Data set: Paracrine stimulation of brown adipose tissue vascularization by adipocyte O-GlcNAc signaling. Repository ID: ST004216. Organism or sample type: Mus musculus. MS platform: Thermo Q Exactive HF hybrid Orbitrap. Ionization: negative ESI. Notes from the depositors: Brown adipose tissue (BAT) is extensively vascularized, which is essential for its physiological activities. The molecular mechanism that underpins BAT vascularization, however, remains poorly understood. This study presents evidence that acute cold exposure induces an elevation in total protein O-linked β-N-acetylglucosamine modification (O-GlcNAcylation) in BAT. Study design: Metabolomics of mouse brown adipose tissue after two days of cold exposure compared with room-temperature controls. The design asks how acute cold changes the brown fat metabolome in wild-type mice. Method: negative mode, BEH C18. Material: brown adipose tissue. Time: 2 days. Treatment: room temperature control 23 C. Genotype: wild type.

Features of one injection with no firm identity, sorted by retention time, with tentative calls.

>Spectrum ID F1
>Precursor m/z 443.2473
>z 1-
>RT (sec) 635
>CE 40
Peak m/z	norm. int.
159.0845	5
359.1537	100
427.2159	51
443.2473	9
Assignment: Ranked ion formulas (unconfirmed): C23H39O6S- (score 0.43, explains 64%).

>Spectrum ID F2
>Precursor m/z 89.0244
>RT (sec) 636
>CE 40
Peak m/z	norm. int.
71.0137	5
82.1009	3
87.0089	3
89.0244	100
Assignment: Mass differences fit H2O to 71.0137. C3H5O3-; most likely C3H6O3 as [M-H]-. No structure assigned.

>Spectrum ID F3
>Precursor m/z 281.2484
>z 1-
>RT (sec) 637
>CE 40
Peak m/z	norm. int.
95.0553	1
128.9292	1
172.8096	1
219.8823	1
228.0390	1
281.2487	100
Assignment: Ion formula probably C18H33O2-.

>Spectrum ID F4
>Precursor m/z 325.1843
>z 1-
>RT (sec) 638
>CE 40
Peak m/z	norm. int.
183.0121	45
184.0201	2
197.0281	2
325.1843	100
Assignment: [M-H]- of C18H30O3S; a weak lead is 4-dodecan-6-ylbenzenesulfonic acid, CCCCCCC(CCCCC)c1ccc(S(=O)(=O)O)cc1 or something close to it. Likely class: Benzene and substituted derivatives.
Possible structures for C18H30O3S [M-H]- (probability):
4-dodecan-3-ylbenzenesulfonic acid, CCCCCCCCCC(CC)c1ccc(S(=O)(=O)O)cc1 30%
4-dodecan-2-ylbenzenesulfonic acid, CCCCCCCCCCC(C)c1ccc(S(=O)(=O)O)cc1 9%
4-dodecan-6-ylbenzenesulfonic acid, CCCCCCC(CCCCC)c1ccc(S(=O)(=O)O)cc1 3%
4-(4,6,8-trimethylnonan-3-yl)benzenesulfonic acid, CCC(c1ccc(S(=O)(=O)O)cc1)C(C)CC(C)CC(C)C 3%
other 55%

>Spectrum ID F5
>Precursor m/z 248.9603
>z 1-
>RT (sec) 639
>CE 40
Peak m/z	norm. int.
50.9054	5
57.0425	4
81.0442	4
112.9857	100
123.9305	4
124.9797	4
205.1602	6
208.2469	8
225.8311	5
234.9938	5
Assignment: Likely inorganic or metal-containing ion.

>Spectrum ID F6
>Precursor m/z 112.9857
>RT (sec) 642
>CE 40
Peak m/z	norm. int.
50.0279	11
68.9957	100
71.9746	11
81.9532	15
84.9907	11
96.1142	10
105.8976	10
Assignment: Mass differences fit CO to 84.9907, CO2 to 68.9957. Ion formula C2F3O2-; adduct and structure open. This scan alone may not settle the call.

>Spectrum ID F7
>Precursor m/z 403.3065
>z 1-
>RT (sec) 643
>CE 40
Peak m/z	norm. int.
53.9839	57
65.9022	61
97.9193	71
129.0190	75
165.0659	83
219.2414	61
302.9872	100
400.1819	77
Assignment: Ion formula probably C22H43O6-.

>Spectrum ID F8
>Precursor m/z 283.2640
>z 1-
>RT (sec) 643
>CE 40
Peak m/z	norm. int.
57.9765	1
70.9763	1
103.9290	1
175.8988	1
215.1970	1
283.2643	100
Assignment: Ion formula probably C18H35O2-.

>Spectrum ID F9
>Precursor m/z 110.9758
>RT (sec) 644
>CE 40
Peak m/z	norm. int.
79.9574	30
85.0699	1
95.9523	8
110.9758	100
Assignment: Tentatively Methyl bisulfate, COS(=O)(=O)O (CH4O4S, [M-H]-).
Possible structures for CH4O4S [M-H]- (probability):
Methyl bisulfate, COS(=O)(=O)O 64%
other 36%

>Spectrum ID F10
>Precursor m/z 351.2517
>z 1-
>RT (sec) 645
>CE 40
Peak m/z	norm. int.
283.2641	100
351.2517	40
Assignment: Ion formula probably C19H36NaO4-. Another ion of the same compound would help confirm this.

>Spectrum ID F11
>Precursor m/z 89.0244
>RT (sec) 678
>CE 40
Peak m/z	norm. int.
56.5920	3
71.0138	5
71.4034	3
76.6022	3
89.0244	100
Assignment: Mass differences fit H2O to 71.0138. Ion formula C3H5O3-; adduct and structure open. This scan alone may not settle the call.

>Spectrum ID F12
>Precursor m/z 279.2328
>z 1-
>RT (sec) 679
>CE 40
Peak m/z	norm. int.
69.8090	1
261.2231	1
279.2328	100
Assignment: Mass differences fit H2O to 261.2231. Ion formula probably C18H31O2-. This scan alone may not settle the call.

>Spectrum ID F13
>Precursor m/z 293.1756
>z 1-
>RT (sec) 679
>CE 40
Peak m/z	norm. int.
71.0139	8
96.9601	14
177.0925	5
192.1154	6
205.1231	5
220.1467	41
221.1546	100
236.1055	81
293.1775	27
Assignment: Likely CC(C)(C)C1=CC(O)(CCC(=O)O)C=C(C(C)(C)C)C1=O or a close isomer (C17H26O4, [M-H]-).
Possible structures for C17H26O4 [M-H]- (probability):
CC(C)(C)C1=CC(O)(CCC(=O)O)C=C(C(C)(C)C)C1=O 43%
other 57%

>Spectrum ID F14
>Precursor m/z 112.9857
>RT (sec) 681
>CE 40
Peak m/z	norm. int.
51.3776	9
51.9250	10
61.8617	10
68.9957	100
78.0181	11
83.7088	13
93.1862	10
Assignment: Mass differences fit CO2 to 68.9957. Ion formula C2F3O2-; adduct and structure open.

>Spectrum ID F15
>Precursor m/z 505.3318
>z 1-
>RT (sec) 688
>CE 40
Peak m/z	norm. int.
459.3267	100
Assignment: Mass differences fit CH2O2 to 459.3267. Ion formula probably C33H45O4-.

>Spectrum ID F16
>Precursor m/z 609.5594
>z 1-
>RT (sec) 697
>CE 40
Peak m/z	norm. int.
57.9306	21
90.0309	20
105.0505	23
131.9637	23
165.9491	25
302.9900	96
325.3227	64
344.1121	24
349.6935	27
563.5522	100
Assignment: Mass differences fit CH2O2 to 563.5522. Ion formula probably C37H73N2O4-. Much of the strong signal is not assigned to this ion.

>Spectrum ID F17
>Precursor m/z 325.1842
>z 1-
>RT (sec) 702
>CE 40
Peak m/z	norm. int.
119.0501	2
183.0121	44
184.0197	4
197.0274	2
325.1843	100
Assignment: Main product ions: 197.0274 C9H9O3S-, 183.0121 C8H7O3S-, 119.0501 C8H7O-. [M-H]- of C18H30O3S; a weak lead is 4-dodecan-6-ylbenzenesulfonic acid, CCCCCCC(CCCCC)c1ccc(S(=O)(=O)O)cc1 or something close to it.
Possible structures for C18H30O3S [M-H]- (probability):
4-dodecan-3-ylbenzenesulfonic acid, CCCCCCCCCC(CC)c1ccc(S(=O)(=O)O)cc1 30%
4-dodecan-2-ylbenzenesulfonic acid, CCCCCCCCCCC(C)c1ccc(S(=O)(=O)O)cc1 9%
4-dodecan-6-ylbenzenesulfonic acid, CCCCCCC(CCCCC)c1ccc(S(=O)(=O)O)cc1 3%
4-(4,6,8-trimethylnonan-3-yl)benzenesulfonic acid, CCC(c1ccc(S(=O)(=O)O)cc1)C(C)CC(C)CC(C)C 3%
other 55%

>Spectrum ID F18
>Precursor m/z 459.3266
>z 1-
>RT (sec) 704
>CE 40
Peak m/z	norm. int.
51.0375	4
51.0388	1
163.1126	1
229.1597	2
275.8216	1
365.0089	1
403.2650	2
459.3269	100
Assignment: Mass differences fit C4H8 to 403.2650. Ion formula probably C32H43O2-.

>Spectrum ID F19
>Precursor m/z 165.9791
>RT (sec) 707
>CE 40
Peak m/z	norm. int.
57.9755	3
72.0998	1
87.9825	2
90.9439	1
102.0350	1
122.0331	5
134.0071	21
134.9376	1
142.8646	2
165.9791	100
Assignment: Ranked ion formulas (unconfirmed): C7H4NS2- (score 0.78, explains 41%). The first would be C7H5NS2 as [M-H]-.

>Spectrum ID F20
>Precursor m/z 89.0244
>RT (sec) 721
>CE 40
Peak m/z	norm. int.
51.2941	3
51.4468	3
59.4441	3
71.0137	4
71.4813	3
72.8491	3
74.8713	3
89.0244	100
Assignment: Mass differences fit H2O to 71.0137. Ion formula C3H5O3-; adduct and structure open. This scan alone may not settle the call.

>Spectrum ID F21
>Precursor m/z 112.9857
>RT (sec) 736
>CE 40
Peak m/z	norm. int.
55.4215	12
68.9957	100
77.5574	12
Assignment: Mass differences fit CO2 to 68.9957. Ion formula C2F3O2-; adduct and structure open. This scan alone may not settle the call.

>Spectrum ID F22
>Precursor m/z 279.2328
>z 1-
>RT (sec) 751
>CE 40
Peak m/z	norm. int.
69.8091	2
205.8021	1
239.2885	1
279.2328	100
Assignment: Ion formula probably C18H31O2-. This scan alone may not settle the call.

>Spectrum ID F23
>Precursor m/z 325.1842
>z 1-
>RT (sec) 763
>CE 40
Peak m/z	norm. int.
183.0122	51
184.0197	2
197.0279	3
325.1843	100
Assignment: Fragment formulas: 197.0279 C9H9O3S-, 183.0122 C8H7O3S-. [M-H]- of C18H30O3S; a weak lead is 4-dodecan-6-ylbenzenesulfonic acid, CCCCCCC(CCCCC)c1ccc(S(=O)(=O)O)cc1 or something close to it.
Possible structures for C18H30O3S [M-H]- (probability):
4-dodecan-3-ylbenzenesulfonic acid, CCCCCCCCCC(CC)c1ccc(S(=O)(=O)O)cc1 30%
4-dodecan-2-ylbenzenesulfonic acid, CCCCCCCCCCC(C)c1ccc(S(=O)(=O)O)cc1 9%
4-dodecan-6-ylbenzenesulfonic acid, CCCCCCC(CCCCC)c1ccc(S(=O)(=O)O)cc1 3%
4-(4,6,8-trimethylnonan-3-yl)benzenesulfonic acid, CCC(c1ccc(S(=O)(=O)O)cc1)C(C)CC(C)CC(C)C 3%
other 55%

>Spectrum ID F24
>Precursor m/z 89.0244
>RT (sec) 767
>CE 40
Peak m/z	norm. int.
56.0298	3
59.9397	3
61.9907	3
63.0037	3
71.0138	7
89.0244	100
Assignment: Mass differences fit H2O to 71.0138. Ion formula C3H5O3-; adduct and structure open.

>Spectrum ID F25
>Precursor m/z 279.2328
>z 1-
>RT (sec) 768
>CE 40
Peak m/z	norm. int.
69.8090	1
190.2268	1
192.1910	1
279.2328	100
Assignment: Ion formula probably C18H31O2-. This scan alone may not settle the call.

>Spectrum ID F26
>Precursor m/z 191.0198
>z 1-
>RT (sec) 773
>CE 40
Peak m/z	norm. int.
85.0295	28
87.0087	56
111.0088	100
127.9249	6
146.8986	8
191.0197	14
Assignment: Peaks explained: 111.0088 C5H3O3-, 87.0087 C3H3O3-. Likely Citric acid, O=C(O)CC(O)(CC(=O)O)C(=O)O or a close isomer (C6H8O7, [M-H]-). Likely class: Carboxylic acids and derivatives.
Possible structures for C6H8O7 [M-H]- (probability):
Citric acid, O=C(O)CC(O)(CC(=O)O)C(=O)O 47%
other 53%

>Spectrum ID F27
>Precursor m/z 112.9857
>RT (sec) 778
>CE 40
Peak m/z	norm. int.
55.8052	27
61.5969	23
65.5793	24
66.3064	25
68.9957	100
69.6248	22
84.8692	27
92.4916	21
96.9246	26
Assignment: Mass differences fit CO2 to 68.9957. Ion formula C2F3O2-; adduct and structure open. Much of the strong signal is not assigned to this ion.

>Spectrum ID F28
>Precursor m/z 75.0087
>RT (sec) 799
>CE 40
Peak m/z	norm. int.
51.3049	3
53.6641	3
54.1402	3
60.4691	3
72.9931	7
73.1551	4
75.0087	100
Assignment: Ion formula C2H3O3-; adduct and structure open. This scan alone may not settle the call.

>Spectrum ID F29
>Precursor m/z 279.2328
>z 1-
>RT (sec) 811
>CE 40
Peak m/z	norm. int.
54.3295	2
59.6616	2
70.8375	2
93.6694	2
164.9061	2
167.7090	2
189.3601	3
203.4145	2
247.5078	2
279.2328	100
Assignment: Ion formula probably C18H31O2-. This scan alone may not settle the call.

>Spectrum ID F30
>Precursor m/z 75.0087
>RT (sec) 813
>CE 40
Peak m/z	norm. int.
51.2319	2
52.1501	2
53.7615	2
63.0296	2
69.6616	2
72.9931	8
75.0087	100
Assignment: Ion formula C2H3O3-; adduct and structure open. This scan alone may not settle the call.
